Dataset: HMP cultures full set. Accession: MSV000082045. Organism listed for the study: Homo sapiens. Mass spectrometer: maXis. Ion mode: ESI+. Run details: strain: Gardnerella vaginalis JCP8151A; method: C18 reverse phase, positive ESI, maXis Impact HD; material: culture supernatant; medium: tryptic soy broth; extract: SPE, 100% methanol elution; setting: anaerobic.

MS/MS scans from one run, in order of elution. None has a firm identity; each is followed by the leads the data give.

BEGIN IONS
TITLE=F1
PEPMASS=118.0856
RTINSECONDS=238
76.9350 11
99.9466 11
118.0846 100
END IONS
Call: Tentative composition C5H12NO2+. A better scan would help confirm this.

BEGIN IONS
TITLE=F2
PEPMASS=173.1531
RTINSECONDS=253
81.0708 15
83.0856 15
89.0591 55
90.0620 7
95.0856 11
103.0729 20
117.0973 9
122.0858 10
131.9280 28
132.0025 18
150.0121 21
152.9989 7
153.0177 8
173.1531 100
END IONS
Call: Likely formula C10H20O2 ([M+H]+, ion C10H21O2+).

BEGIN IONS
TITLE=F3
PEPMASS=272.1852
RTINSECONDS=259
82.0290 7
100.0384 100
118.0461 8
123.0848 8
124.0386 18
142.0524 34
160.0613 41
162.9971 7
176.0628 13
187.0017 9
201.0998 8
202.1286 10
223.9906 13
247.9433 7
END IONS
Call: The ion is C14H26NO4+. A better scan would help confirm this. (p = 0.95).
Fragment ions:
- 82.0290 C4H4NO+
- 100.0384 C4H6NO2+
- 124.0386 C6H6NO2+

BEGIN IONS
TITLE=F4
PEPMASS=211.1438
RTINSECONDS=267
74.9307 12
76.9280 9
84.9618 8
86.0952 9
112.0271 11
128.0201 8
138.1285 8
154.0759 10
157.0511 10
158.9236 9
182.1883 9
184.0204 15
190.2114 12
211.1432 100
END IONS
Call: Tentative composition C11H19N2O2+.

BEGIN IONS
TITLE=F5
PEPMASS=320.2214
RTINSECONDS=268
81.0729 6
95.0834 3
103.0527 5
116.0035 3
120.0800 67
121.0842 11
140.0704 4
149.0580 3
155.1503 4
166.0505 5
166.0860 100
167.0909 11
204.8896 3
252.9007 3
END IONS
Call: [M+H]+ of C19H29NO3, probably Phe-C10:0, CCCCCCCCCC(=O)NC(Cc1ccccc1)C(=O)O. Likely class: Carboxylic acids and derivatives. (p = 0.76).
Fragment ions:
- 103.0527 C8H7+
- 120.0800 C8H10N+ phenylalanine immonium
- 140.0704 C7H10NO2+
- 166.0860 C9H12NO2+
Possible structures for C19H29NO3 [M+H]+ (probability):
- Phe-C10:0, CCCCCCCCCC(=O)NC(Cc1ccccc1)C(=O)O (76%)
- something else (24%)

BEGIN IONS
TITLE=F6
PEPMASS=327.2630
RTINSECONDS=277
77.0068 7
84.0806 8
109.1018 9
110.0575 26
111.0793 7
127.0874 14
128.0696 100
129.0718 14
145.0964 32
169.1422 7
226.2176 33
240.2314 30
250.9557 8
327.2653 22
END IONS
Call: Likely formula C18H34N2O3 ([M+H]+, ion C18H35N2O3+). (p = 0.84).
Fragment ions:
- 84.0806 C5H10N+
- 109.1018 C8H13+
- 111.0793 C7H11O+
- 128.0696 C6H10NO2+
- 145.0964 C6H13N2O2+
- 240.2314 C15H30NO+ (C3H5NO2 lost)
- 327.2653 C18H35N2O3+ (precursor)

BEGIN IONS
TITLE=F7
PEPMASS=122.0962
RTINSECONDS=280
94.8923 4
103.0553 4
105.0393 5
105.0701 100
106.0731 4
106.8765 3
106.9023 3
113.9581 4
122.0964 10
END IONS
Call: The ion is C8H12N+. A better scan would help confirm this. (p = 0.96).
Fragment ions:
- 105.0701 C8H9+ (NH3 lost)
- 122.0964 C8H12N+ (precursor)

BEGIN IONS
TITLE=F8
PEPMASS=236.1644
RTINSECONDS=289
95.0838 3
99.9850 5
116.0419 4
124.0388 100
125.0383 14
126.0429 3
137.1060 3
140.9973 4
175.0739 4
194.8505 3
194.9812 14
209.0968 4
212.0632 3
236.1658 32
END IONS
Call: Likely formula C14H21NO2 ([M+H]+, ion C14H22NO2+). (p = 0.85).
Fragment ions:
- 124.0388 C6H6NO2+
- 236.1658 C14H22NO2+ (precursor)
Possible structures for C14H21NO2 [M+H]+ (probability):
- octyl pyridine-4-carboxylate, CCCCCCCCOC(=O)c1ccncc1 (16%)
- 2-methyl-heptyl isonicotinate, CCCCCC(C)COC(=O)c1ccncc1 (9%)
- something else (75%)

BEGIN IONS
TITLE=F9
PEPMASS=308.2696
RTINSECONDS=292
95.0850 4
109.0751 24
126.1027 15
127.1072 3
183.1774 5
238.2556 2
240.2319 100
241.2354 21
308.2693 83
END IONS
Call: Tentative composition C18H34N3O+. A better scan would help confirm this. (p = 0.73).
Fragment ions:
- 95.0850 C7H11+
- 109.0751 C6H9N2+
- 126.1027 C6H12N3+
- 240.2319 C15H30NO+ (C3H4N2 lost)
- 308.2693 C18H34N3O+ (precursor)
Possible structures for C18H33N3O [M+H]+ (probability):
- N-(3-imidazol-1-ylpropyl)dodecanamide, CCCCCCCCCCCC(=O)NCCCn1ccnc1 (24%)
- something else (76%)

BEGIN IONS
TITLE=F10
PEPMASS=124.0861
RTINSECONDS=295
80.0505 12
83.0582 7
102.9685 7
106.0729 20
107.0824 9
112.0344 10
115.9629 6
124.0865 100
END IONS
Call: The ion is C6H10N3+. A better scan would help confirm this.

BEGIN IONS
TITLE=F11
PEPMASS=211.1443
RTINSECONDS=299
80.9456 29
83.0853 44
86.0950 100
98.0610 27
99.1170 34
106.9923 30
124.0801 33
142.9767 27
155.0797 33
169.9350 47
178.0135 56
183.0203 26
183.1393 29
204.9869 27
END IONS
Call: Fragments with one fitting formula: 99.1170 C7H15+, 86.0950 C5H12N+, 83.0853 C6H11+.

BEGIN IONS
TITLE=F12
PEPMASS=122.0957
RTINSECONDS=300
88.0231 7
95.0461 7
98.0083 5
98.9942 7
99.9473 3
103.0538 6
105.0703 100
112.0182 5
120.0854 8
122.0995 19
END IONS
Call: The ion is C8H12N+. Likely class: Benzene and substituted derivatives. A better scan would help confirm this. (p = 0.98).
Fragment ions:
- 105.0703 C8H9+ (NH3 lost)

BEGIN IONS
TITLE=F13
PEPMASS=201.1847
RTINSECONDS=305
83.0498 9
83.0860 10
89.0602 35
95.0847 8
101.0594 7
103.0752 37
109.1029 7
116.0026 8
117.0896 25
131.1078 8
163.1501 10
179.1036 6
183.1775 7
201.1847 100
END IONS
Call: [M+H]+ of C12H24O2; probably Dodecanoic acid, CCCCCCCCCCCC(=O)O or a near isomer. (p = 0.72).
Fragment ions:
- 83.0498 C5H7O+
- 83.0860 C6H11+
- 95.0847 C7H11+
- 101.0594 C5H9O2+
- 103.0752 C5H11O2+ (C7H14 lost)
- 117.0896 C6H13O2+ (C6H12 lost)
- 201.1847 C12H25O2+ (precursor)
Possible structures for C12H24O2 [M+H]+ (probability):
- Dodecanoic acid, CCCCCCCCCCCC(=O)O (72%)
- something else (28%)

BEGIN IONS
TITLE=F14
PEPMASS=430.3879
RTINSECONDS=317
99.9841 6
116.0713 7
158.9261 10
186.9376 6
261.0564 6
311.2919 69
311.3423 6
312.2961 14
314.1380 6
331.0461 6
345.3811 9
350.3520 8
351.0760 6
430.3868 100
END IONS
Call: Tentative composition C25H52NO4+. (p = 0.59).
Fragment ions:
- 116.0713 C5H10NO2+
- 311.2919 C20H39O2+
- 430.3868 C25H52NO4+ (precursor)

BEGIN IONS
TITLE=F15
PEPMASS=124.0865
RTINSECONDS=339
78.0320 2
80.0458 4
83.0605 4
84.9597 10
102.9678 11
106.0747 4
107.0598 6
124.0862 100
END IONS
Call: The ion is C6H10N3+.

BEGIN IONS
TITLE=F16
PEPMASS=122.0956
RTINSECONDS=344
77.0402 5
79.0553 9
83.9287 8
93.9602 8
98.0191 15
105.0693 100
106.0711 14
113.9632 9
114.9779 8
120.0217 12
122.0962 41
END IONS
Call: The ion is C8H12N+. Likely class: Benzene and substituted derivatives. A better scan would help confirm this. (p = 0.97).
Fragment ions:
- 105.0693 C8H9+ (NH3 lost)
- 122.0962 C8H12N+ (precursor)

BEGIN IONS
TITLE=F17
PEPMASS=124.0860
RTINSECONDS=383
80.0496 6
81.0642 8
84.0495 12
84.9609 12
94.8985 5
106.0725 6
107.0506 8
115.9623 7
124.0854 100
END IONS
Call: Tentative composition C6H10N3+. A better scan would help confirm this.

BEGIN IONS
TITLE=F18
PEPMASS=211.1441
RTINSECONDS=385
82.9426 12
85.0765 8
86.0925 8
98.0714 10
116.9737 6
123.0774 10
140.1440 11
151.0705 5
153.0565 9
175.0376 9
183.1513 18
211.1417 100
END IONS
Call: Likely formula C11H18N2O2 ([M+H]+, ion C11H19N2O2+).

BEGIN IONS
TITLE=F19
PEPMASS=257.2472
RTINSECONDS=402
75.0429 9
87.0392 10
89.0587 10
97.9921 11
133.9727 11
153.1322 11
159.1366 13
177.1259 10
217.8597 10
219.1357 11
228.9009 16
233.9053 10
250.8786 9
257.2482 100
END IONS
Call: Likely formula C16H32O2 ([M+H]+, ion C16H33O2+).

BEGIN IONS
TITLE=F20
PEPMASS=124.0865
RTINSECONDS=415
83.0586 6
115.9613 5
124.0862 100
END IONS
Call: The ion is C6H10N3+. A better scan would help confirm this.

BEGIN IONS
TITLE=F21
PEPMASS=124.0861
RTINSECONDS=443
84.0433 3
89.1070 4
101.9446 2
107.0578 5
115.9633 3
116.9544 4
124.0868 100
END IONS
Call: The ion is C6H10N3+. A better scan would help confirm this.

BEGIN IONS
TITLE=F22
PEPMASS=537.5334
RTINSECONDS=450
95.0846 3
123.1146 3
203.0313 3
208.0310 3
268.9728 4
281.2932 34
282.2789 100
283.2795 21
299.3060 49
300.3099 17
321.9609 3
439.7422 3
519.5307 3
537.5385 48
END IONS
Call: Tentatively N-[2-(hexadecanoylamino)ethyl]hexadecanamide, CCCCCCCCCCCCCCCC(=O)NCCNC(=O)CCCCCCCCCCCCCCC or a related isomer (C34H68N2O2, [M+H]+). (p = 0.65).
Fragment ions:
- 281.2932 C18H37N2+
- 282.2789 C18H36NO+
- 299.3060 C18H39N2O+
- 537.5385 C34H69N2O2+ (precursor)
Possible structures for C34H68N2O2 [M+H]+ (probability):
- N-[2-(hexadecanoylamino)ethyl]hexadecanamide, CCCCCCCCCCCCCCCC(=O)NCCNC(=O)CCCCCCCCCCCCCCC (65%)
- something else (35%)

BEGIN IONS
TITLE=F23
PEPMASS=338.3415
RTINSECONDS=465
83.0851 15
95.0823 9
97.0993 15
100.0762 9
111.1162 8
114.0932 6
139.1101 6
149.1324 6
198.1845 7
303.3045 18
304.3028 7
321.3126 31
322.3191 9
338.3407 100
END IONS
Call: Likely formula C22H43NO ([M+H]+, ion C22H44NO+). Likely class: Fatty Acyls. (p = 0.95).
Fragment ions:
- 83.0851 C6H11+
- 100.0762 C5H10NO+
- 111.1162 C8H15+
- 139.1101 C9H15O+
- 149.1324 C11H17+
- 198.1845 C12H24NO+
- 303.3045 C22H39+ (H2O + NH3 lost)
- 321.3126 C22H41O+ (NH3 lost)
- 338.3407 C22H44NO+ (precursor)

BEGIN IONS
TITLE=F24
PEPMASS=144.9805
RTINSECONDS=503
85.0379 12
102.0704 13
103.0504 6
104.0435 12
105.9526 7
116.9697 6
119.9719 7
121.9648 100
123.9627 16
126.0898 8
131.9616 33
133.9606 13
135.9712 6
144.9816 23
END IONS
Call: Likely inorganic or metal-containing ion. (p = 0.80)

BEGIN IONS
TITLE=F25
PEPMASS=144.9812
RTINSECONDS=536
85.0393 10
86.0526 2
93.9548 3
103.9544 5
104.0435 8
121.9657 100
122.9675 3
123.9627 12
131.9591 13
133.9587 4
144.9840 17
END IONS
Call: Likely inorganic or metal-containing ion. (p = 0.80)

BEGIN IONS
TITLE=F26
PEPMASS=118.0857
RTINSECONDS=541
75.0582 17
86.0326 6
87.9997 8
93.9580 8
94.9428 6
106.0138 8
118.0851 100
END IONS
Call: Tentative composition C5H12NO2+.

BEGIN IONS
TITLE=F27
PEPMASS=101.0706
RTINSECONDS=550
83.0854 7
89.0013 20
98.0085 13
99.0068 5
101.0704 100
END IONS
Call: Tentative composition C4H9N2O+. A better scan would help confirm this.

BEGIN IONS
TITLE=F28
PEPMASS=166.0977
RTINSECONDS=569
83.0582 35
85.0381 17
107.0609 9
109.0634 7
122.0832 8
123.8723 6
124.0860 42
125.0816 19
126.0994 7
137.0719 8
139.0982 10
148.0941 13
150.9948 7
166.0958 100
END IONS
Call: Tentative composition C8H12N3O+. A better scan would help confirm this.

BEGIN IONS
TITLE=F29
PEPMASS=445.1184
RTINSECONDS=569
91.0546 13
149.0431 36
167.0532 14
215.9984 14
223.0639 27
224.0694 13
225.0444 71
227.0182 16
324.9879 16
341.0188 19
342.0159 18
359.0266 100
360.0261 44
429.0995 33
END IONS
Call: Likely siloxane background ion. A better scan would help confirm this. (p = 0.79)
